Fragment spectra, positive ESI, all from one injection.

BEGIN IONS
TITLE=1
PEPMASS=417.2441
63.965 11
93.059 10
97.967 11
101.071 10 C4H9N2O+
116.070 14 C5H10NO2+
121.139 9
130.047 12
130.102 12
132.087 11
141.973 14
147.117 19 C11H15+
155.116 19 C8H15N2O+
156.116 16
158.093 32 C6H12N3O2+
159.091 9 C10H11N2+
167.020 15 C5H3N4O3+
173.128 15 C8H17N2O2+
175.119 44 C6H15N4O2+
179.118 14 C10H15N2O+
197.125 19 C5H17N4O4+
198.053 11
201.124 12 C9H17N2O3+
225.119 23 C6H17N4O5+
262.087 10
271.172 20 C7H23N6O5+
272.178 16 C16H22N3O+
274.037 11
286.179 11
294.020 11
331.208 10 C13H27N6O4+
364.202 11
369.008 10
371.229 10
375.223 13 C16H31N4O6+
405.106 11
417.242 100 C17H33N6O6+ (precursor)
END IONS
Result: Likely formula C17H32N6O6 ([M+H]+, ion C17H33N6O6+). Class: Polypeptides. This scan alone may not settle the call. (p = 0.84). Observed at 36 s.

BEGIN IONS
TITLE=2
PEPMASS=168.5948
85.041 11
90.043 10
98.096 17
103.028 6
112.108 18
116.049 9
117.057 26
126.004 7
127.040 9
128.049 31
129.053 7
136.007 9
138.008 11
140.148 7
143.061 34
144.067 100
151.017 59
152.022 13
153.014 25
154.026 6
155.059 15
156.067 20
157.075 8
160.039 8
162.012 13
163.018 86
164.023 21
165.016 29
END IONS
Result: No annotation. Observed at 87 s.

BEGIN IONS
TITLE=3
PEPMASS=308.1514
110.072 12 C5H8N3+
112.112 18 C7H14N+
113.968 6
120.081 10
124.086 8 C6H10N3+
130.122 81 C7H16NO+
130.150 7
132.079 6 C9H10N+
141.102 6 C7H13N2O+
162.023 7
164.025 10
168.065 8
168.869 7
170.047 9 C7H9ClN3+
172.858 9
174.979 7
178.058 7
179.035 100 C9H8ClN2+
180.039 25
181.033 38
186.992 6
188.064 7
191.037 15 C10H8ClN2+
192.970 6
197.958 6
198.045 6
202.133 8
220.067 6
235.082 7
247.098 61 C14H16ClN2+
248.101 11
249.094 16
249.891 8
270.158 7
306.164 7
308.148 20
END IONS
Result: Tentatively Cletoquine, CC(CCCNCCO)Nc1ccnc2cc(Cl)ccc12 (C16H22ClN3O, [M+H]+). Class: Quinolines and derivatives. (p = 0.58). Observed at 65 s.
Structure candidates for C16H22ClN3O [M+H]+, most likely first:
Cletoquine, CC(CCCNCCO)Nc1ccnc2cc(Cl)ccc12 (0.58)
none of these (0.42)

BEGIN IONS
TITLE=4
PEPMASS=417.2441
110.069 5 C5H8N3+
112.087 11 C5H10N3+
115.084 5
116.070 9 C5H10NO2+
120.043 5 C7H6NO+
127.120 4
129.101 6
130.048 6
133.097 5 C5H13N2O2+
136.065 4
143.117 8 C7H15N2O+
145.035 4
151.130 4
155.116 7
156.112 11 C7H14N3O+
157.115 6
158.094 22
159.071 5
173.127 14
175.118 52 C6H15N4O2+
183.149 7 C10H19N2O+
191.883 4
198.129 3 C14H16N+
215.141 4
225.123 13 C11H17N2O3+
271.175 25 C12H23N4O3+
272.168 4 C11H22N5O3+
283.130 4
288.204 12 C12H26N5O3+
357.213 4 C16H29N4O5+
369.224 4 C16H29N6O4+
373.188 4
375.223 4 C16H31N4O6+
381.229 4
399.236 9 C17H31N6O5+
417.244 100 C17H33N6O6+ (precursor)
END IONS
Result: Likely formula C17H32N6O6 ([M+H]+, ion C17H33N6O6+). Class: Polypeptides. This scan alone may not settle the call. (p = 0.91). Observed at 48 s.

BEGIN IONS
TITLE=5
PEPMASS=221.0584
82.038 7 C3H4N3+
103.053 6 C8H7+
107.060 14 C6H7N2+
108.068 67
120.054 6 C6H6N3+
128.072 7
129.046 7
129.075 7
129.100 12
130.005 7
136.062 7
136.928 6
141.046 7
144.057 7
146.922 6
147.994 6
151.108 6
156.074 7
157.082 7
158.089 8
160.088 7 C9H10N3+
167.120 6
168.054 6
169.066 9
170.067 20
173.139 13
174.063 6
175.117 9
184.077 7
185.081 75 C10H9N4+
185.229 6
186.088 100
186.140 7
188.927 7
219.045 8
221.059 19 C10H10ClN4+ (precursor)
END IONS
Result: Likely formula C10H9ClN4 ([M+H]+, ion C10H10ClN4+). (p = 0.77). Observed at 33 s.

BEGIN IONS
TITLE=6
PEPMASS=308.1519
98.022 6
104.060 7
110.071 22 C5H8N3+
111.068 7
112.111 23 C7H14N+
116.074 7
120.081 8
129.105 7
130.122 55 C7H16NO+
131.126 13
137.082 6 C5H14ClN2+
143.061 7
144.067 12
159.092 7
166.063 7 C12H8N+
168.075 8
168.989 6
173.041 6
178.042 8 C10H9ClN+
179.036 100 C9H8ClN2+
180.040 16
181.033 14
188.062 7
191.042 30
193.030 9
194.037 6 C10H9ClNO+
206.066 6
212.986 7
216.059 7 C13H11ClN+
247.099 59 C14H16ClN2+
248.103 13
249.097 18
261.933 6
296.157 7
306.159 21
308.150 29 C16H23ClN3O+ (precursor)
END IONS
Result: Tentatively Cletoquine, CC(CCCNCCO)Nc1ccnc2cc(Cl)ccc12 (C16H22ClN3O, [M+H]+). Class: Quinolines and derivatives. (p = 0.58). Observed at 63 s.
Structure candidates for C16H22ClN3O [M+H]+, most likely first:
Cletoquine, CC(CCCNCCO)Nc1ccnc2cc(Cl)ccc12 (0.58)
none of these (0.42)

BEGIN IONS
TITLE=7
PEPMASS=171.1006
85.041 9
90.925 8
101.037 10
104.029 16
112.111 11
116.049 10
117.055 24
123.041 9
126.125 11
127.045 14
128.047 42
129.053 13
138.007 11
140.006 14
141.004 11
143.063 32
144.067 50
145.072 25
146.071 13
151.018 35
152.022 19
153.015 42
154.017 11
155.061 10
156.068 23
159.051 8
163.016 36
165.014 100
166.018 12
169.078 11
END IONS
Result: Not annotated. Observed at 93 s.

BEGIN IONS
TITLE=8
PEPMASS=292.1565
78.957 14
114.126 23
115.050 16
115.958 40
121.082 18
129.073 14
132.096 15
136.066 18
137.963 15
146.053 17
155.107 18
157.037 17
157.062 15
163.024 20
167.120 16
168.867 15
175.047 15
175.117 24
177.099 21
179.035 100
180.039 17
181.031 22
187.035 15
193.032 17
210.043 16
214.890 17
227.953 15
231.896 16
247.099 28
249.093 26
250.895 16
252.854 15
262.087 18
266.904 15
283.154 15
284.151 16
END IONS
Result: Likely formula C16H22ClN3 ([M+H]+, ion C16H23ClN3+). Some main peaks are unassigned, so the spectrum may be mixed. Observed at 77 s.

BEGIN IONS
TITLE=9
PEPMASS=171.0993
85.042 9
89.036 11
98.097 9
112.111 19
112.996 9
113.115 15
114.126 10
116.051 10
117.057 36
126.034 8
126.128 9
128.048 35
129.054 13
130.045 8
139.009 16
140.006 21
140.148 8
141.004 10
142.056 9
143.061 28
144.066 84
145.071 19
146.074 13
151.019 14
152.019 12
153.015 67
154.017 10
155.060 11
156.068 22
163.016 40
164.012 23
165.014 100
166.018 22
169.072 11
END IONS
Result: Small ions: 98.097 C6H12N+. Observed at 94 s.

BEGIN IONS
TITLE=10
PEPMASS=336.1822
102.089 12 C5H12NO+
114.137 6
119.046 7
127.861 6
129.103 7
130.063 9 C9H8N+
131.084 6 C10H11+
136.078 7
153.165 6 C11H21+
158.151 33
159.092 10
159.159 7
162.024 6
162.083 6
164.076 7
164.874 6
166.104 7
170.916 7
171.051 6
173.130 8
179.038 31 C9H8ClN2+
188.113 7
191.035 9 C10H8ClN2+
195.095 6 C12H16Cl+
205.056 11
210.265 6
211.114 7
246.160 9
247.098 100 C14H16ClN2+
248.101 20
249.100 18
254.160 7
314.131 6
322.190 6
328.209 8
336.184 10 C18H27ClN3O+ (precursor)
END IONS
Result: Tentatively Hydroxychloroquine, CCN(CCO)CCCC(C)Nc1ccnc2cc(Cl)ccc12 (C18H26ClN3O, [M+H]+). Class: Quinolines and derivatives. (p = 0.58). Observed at 44 s.
Structure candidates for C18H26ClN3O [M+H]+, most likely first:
Hydroxychloroquine, CCN(CCO)CCCC(C)Nc1ccnc2cc(Cl)ccc12 (0.58)
CCN(CCO)CCCC(C)Nc1ccnc2ccc(Cl)cc12 (0.04)
none of these (0.38)

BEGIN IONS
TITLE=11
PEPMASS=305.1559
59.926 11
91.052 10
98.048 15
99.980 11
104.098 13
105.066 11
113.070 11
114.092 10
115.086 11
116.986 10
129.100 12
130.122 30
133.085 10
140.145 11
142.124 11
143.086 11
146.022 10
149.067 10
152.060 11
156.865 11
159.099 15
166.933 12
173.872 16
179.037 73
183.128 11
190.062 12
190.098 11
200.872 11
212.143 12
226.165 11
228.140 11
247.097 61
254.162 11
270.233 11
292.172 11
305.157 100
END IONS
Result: Losses from the precursor: C6H10O4 to 159.099. Small ions: 143.086 C11H11+, 115.086 C5H11N2O+. Observed at 54 s.

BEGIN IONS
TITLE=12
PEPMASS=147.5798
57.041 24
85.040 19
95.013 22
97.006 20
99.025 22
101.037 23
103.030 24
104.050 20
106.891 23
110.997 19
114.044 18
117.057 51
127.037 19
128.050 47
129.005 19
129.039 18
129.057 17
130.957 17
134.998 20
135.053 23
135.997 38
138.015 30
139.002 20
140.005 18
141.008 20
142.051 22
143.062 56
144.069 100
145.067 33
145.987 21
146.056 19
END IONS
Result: No annotation. Observed at 86 s.

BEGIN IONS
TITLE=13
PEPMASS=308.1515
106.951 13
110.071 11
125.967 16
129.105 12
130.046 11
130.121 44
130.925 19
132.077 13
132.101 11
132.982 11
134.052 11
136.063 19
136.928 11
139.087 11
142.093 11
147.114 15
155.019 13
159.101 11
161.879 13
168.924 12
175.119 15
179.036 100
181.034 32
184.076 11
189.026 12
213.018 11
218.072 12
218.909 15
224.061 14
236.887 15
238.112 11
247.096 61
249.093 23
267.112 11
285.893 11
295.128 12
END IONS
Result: Tentatively Cletoquine, CC(CCCNCCO)Nc1ccnc2cc(Cl)ccc12 (C16H22ClN3O, [M+H]+). Some main peaks are unassigned, so the spectrum may be mixed. Observed at 47 s.

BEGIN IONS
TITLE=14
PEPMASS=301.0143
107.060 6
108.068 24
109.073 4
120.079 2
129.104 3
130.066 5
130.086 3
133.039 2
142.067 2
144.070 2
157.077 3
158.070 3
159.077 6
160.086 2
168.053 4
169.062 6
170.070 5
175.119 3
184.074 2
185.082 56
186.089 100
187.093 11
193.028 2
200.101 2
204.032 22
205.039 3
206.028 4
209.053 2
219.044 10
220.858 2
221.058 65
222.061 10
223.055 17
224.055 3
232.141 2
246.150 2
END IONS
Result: Tentative formulas, best first: C10H10ClN4O3S+ 0.12. Losses from the precursor: SO3 to 221.058. Observed at 38 s.

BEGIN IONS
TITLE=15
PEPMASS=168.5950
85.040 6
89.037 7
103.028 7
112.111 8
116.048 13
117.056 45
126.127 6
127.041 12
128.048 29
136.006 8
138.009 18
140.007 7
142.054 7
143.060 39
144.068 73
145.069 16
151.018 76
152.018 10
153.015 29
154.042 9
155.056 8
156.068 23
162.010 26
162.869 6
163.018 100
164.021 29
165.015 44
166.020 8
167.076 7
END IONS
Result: Not annotated. Observed at 88 s.

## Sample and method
Organism or sample type: Homo sapiens
Instrument: maXis
Preparation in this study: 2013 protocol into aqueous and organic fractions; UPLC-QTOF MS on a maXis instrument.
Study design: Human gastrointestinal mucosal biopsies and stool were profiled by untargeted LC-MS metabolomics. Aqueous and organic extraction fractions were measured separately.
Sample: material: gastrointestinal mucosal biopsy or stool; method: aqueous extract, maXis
Dataset: Human dataset
Tags: Human, Gastrointestinal tract
